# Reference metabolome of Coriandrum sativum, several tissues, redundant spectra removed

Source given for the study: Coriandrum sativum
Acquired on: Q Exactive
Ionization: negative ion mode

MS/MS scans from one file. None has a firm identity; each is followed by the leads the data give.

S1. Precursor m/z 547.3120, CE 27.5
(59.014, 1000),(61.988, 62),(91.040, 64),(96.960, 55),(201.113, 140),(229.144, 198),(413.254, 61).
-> Tentative composition C27H47O11-.
Peak assignments: m/z 59.014 C2H3O2-; m/z 91.040 C3H7O3-; m/z 201.113 C10H17O4-; m/z 229.144 C12H21O4-; m/z 413.254 C22H37O7- loss of C5H10O4

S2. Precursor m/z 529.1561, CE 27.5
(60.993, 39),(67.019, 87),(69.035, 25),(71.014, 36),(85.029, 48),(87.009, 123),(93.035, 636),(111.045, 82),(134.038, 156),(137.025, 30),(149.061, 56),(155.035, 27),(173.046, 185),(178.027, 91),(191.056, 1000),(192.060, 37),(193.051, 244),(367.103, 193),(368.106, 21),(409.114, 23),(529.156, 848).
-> [M-H]- of C23H30O14; a weak lead is COc1cc(C=CC(=O)OC2CC(O)(C(=O)O)CC(O)C2O)ccc1OC1OC(CO)C(O)C(O)C1O or something close to it.
Chance of each structure for C23H30O14 [M-H]-: COc1cc(C=CC(=O)OC2CC(O)(C(=O)O)CC(O)C2O)ccc1OC1OC(CO)C(O)C(O)C1O, p=19%; not listed, p=81%
Peak assignments: m/z 67.019 C4H3O-; m/z 85.029 C4H5O2-; m/z 87.009 C3H3O3-; m/z 93.035 C6H5O-; m/z 111.045 C6H7O2-; m/z 134.038 C8H6O2-•; m/z 149.061 C9H9O2-; m/z 173.046 C7H9O5-; m/z 191.056 C7H11O6-; m/z 193.051 C10H9O4-; m/z 367.103 C17H19O9- loss of C6H10O5; m/z 529.156 C23H29O14- precursor

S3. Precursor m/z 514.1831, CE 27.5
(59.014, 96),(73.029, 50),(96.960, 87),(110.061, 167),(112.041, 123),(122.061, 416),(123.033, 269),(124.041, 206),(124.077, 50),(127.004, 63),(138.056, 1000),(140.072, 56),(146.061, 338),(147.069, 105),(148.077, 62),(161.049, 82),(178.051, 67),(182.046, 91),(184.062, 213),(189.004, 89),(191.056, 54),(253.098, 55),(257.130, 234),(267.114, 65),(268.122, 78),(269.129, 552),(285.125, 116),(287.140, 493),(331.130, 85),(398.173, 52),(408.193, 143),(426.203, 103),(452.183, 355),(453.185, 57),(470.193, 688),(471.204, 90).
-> Losses from the precursor: CO2 to 470.193. By mass alone: 140.072 C7H10NO2-, 138.056 C7H8NO2-, 127.004 C5H3O4-, 124.041 C6H6NO2-, 122.061 C7H8NO-, 112.041 C5H6NO2-, 110.061 C6H8NO-, 59.014 C2H3O2-. Candidate ion formulas, none certain: C25H28N3O9- (score 0.14, explains 97%).

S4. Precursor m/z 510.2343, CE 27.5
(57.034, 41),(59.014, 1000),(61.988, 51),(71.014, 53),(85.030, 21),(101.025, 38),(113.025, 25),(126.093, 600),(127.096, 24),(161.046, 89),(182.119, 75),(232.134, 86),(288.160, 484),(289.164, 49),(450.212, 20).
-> Candidate ion formulas, none certain: C25H36NO10- (score 0.89, explains 89%). If right, neutral C25H37NO10, [M-H]-. Assuming C25H36NO10-: assigned ions: 288.160 C17H22NO3-, 232.134 C14H18NO2-, 182.119 C10H16NO2-, 161.046 C6H9O5-, 126.093 C7H12NO-, 71.014 C3H3O2-, 59.014 C2H3O2-, 57.034 C3H5O-.

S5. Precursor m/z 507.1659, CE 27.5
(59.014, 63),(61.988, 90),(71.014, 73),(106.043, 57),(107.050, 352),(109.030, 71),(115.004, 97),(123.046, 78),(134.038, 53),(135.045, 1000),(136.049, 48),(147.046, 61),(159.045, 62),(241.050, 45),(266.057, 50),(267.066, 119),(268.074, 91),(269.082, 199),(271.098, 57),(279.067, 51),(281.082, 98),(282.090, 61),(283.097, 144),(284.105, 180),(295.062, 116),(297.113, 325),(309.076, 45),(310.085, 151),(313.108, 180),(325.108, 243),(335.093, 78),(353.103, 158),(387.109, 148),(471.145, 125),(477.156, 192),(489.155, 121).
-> Tentative composition C28H27O9-.
Peak assignments: m/z 59.014 C2H3O2-; m/z 71.014 C3H3O2-; m/z 107.050 C7H7O-; m/z 109.030 C6H5O2-; m/z 115.004 C4H3O4-; m/z 123.046 C7H7O2-; m/z 135.045 C8H7O2-; m/z 147.046 C9H7O2-; m/z 159.045 C10H7O2-; m/z 241.050 C14H9O4-; m/z 267.066 C16H11O4-; m/z 269.082 C16H13O4-; m/z 271.098 C16H15O4-; m/z 279.067 C17H11O4-; m/z 281.082 C17H13O4-; m/z 283.097 C17H15O4-; m/z 284.105 C17H16O4-•; m/z 295.062 C17H11O5-; m/z 297.113 C18H17O4-; m/z 309.076 C18H13O5- loss of C10H14O4; m/z 310.085 C18H14O5-•; m/z 313.108 C18H17O5- loss of C10H10O4; m/z 325.108 C19H17O5- loss of C9H10O4; m/z 335.093 C20H15O5- loss of C8H12O4; m/z 353.103 C20H17O6- loss of C8H10O3; m/z 387.109 C20H19O8- loss of C8H8O; m/z 471.145 C28H23O7- loss of 2 H2O; m/z 477.156 C27H25O8- loss of CH2O; m/z 489.155 C28H25O8- loss of H2O

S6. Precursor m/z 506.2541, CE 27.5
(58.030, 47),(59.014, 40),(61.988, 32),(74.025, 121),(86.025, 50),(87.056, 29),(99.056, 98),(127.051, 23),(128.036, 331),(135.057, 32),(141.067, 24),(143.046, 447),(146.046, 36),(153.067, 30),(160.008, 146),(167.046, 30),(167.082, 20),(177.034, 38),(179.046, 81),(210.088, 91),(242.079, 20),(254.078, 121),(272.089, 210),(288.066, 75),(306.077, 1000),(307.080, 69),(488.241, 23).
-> Candidate ion formulas, none certain: C22H40N3O8S- (score 0.66, explains 96%). If right, neutral C22H41N3O8S, [M-H]-. Assuming C22H40N3O8S-: peaks explained: 306.077 C10H16N3O6S-, 288.066 C10H14N3O5S-, 272.089 C10H14N3O6-, 254.078 C10H12N3O5-, 210.088 C9H12N3O3-, 179.046 C8H7N2O3-, 160.008 C5H6NO3S-, 143.046 C5H7N2O3-, 128.036 C5H6NO3-, 99.056 C4H7N2O-, 86.025 C3H4NO2-, 74.025 C2H4NO2-, 59.014 C2H3O2-, 58.030 C2H4NO-.

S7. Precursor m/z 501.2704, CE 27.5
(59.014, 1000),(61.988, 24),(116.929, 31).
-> By mass alone: 59.014 C2H3O2-. Candidate ion formulas, none certain: C25H41O10- (score 0.78, explains 74%).

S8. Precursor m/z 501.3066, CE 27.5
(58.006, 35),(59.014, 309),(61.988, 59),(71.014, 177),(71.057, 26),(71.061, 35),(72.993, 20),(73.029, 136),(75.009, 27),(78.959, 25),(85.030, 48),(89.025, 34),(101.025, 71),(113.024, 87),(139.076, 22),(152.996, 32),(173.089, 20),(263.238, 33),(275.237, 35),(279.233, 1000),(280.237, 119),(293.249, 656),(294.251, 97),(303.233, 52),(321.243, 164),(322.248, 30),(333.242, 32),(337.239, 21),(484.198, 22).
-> Tentative composition C26H45O9-.
Peak assignments: m/z 59.014 C2H3O2-; m/z 71.014 C3H3O2-; m/z 73.029 C3H5O2-; m/z 85.030 C4H5O2-; m/z 101.025 C4H5O3-; m/z 113.024 C5H5O3-; m/z 279.233 C18H31O2-; m/z 293.249 C19H33O2-; m/z 303.233 C20H31O2- loss of C6H14O7; m/z 321.243 C20H33O3- loss of C6H12O6

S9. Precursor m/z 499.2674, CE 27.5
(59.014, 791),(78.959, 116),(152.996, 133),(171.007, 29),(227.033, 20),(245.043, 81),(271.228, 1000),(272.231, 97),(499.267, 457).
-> A weak lead: LPG 16:0;O, C22H45O10P, [M-H]-.
Peak assignments: m/z 59.014 C2H3O2-; m/z 78.959 O3P-; m/z 152.996 C3H6O5P-; m/z 245.043 C6H14O8P-; m/z 271.228 C16H31O3-; m/z 499.267 C22H44O10P- precursor

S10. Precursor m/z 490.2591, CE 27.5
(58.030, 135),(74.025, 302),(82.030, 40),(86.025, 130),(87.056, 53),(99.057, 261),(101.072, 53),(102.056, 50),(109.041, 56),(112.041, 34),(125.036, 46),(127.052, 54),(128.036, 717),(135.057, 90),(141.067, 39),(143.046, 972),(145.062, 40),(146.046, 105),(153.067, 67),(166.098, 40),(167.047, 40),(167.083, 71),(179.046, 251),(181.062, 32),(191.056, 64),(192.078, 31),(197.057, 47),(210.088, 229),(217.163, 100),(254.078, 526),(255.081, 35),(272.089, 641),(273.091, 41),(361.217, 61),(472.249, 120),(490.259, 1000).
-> Losses from the precursor: H2O to 472.249. Candidate ion formulas, none certain: C22H40N3O7S- (score 0.68, explains 100%). If right, neutral C22H41N3O7S, [M-H]-. Assuming C22H40N3O7S-: fragments: 472.249 C22H38N3O6S-, 361.217 C17H33N2O4S-, 272.089 C10H14N3O6-, 254.078 C10H12N3O5-, 217.163 C12H25OS-, 210.088 C9H12N3O3-, 197.057 C8H9N2O4-, 191.056 C7H11O6-, 179.046 C8H7N2O3-, 167.083 C8H11N2O2-, 167.047 C7H7N2O3-, 166.098 C8H12N3O-, 153.067 C7H9N2O2-, 146.046 C5H8NO4-, 145.062 C5H9N2O3-, 143.046 C5H7N2O3-, 141.067 C6H9N2O2-, 135.057 C7H7N2O-, 128.036 C5H6NO3-, 127.052 C5H7N2O2-, 125.036 C5H5N2O2-, 109.041 C5H5N2O-, 102.056 C4H8NO2-, 101.072 C4H9N2O-, 99.057 C4H7N2O-, 87.056 C3H7N2O-, 86.025 C3H4NO2-, 82.030 C4H4NO-, 74.025 C2H4NO2-, 58.030 C2H4NO-.

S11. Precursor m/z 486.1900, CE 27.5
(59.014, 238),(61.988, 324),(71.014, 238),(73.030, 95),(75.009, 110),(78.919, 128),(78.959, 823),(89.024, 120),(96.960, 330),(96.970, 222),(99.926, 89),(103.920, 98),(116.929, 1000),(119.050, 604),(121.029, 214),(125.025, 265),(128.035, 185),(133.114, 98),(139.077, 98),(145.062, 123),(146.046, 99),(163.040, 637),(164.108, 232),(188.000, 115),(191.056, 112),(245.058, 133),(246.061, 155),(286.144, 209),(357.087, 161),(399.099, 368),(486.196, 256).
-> By mass alone: 145.062 C5H9N2O3-, 139.077 C8H11O2-, 128.035 C5H6NO3-, 125.025 C6H5O3-, 89.024 C3H5O3-, 75.009 C2H3O3-, 73.030 C3H5O2-, 71.014 C3H3O2-, 59.014 C2H3O2-.

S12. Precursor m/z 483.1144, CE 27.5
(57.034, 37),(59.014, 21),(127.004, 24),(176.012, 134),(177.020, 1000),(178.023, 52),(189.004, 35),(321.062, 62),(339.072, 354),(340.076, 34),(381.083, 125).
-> [M-H]- of C21H24O13; a weak lead is CC(O)(CC(=O)O)CC(=O)OCC1OC(Oc2cc3ccc(=O)oc3cc2O)C(O)C(O)C1O or something close to it.
Chance of each structure for C21H24O13 [M-H]-: CC(O)(CC(=O)O)CC(=O)OCC1OC(Oc2cc3ccc(=O)oc3cc2O)C(O)C(O)C1O, p=35%; not listed, p=65%
Peak assignments: m/z 177.020 C9H5O4-; m/z 321.062 C15H13O8- loss of C6H10O5; m/z 339.072 C15H15O9- loss of C6H8O4; m/z 381.083 C17H17O10- loss of C4H6O3

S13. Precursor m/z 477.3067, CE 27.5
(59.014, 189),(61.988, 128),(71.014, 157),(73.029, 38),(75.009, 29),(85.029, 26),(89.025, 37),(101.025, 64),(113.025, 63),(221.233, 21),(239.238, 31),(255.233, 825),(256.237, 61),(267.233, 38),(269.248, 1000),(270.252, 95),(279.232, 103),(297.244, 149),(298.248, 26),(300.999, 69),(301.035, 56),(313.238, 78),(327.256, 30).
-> Tentative composition C24H45O9-.
Peak assignments: m/z 59.014 C2H3O2-; m/z 71.014 C3H3O2-; m/z 101.025 C4H5O3-; m/z 113.025 C5H5O3-; m/z 255.233 C16H31O2-; m/z 269.248 C17H33O2-; m/z 279.232 C18H31O2- loss of C6H14O7; m/z 297.244 C18H33O3- loss of C6H12O6; m/z 313.238 C18H33O4- loss of C6H12O5

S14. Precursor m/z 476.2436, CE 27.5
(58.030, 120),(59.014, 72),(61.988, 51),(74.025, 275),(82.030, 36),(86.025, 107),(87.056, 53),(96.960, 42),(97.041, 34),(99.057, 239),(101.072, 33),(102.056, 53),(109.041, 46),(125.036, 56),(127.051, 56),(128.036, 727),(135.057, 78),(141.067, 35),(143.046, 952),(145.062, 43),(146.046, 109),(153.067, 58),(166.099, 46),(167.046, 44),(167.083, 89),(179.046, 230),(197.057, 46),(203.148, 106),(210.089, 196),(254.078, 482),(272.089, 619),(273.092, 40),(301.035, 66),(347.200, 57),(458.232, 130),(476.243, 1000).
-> By mass alone: 167.083 C8H11N2O2-, 153.067 C7H9N2O2-, 143.046 C5H7N2O3-, 128.036 C5H6NO3-, 127.051 C5H7N2O2-, 125.036 C5H5N2O2-, 102.056 C4H8NO2-, 99.057 C4H7N2O-, 87.056 C3H7N2O-, 86.025 C3H4NO2-, 74.025 C2H4NO2-, 59.014 C2H3O2-, 58.030 C2H4NO-. Often a marker: 74.025 (glycinate); isomers are possible. Candidate ion formulas, none certain: C21H38N3O7S- (score 0.17, explains 94%).

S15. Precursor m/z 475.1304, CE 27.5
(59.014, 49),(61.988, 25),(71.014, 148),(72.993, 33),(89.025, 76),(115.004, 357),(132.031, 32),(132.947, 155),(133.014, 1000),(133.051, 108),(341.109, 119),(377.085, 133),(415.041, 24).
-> Tentative composition C16H27O16-.
Peak assignments: m/z 59.014 C2H3O2-; m/z 71.014 C3H3O2-; m/z 89.025 C3H5O3-; m/z 115.004 C4H3O4-; m/z 133.014 C4H5O5-; m/z 133.051 C5H9O4-; m/z 341.109 C12H21O11- loss of C4H6O5

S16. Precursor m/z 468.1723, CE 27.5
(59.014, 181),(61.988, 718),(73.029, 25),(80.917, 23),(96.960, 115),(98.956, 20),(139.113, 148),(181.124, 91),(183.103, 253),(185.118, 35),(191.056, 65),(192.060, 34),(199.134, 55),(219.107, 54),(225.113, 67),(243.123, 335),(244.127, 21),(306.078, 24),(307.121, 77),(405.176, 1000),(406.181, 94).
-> By mass alone: 139.113 C9H15O-, 59.014 C2H3O2-. Candidate ion formulas, none certain: C19H34NO8S2- (score 0.40, explains 91%); C22H31ClN3O4S- (score 0.18, explains 94%).
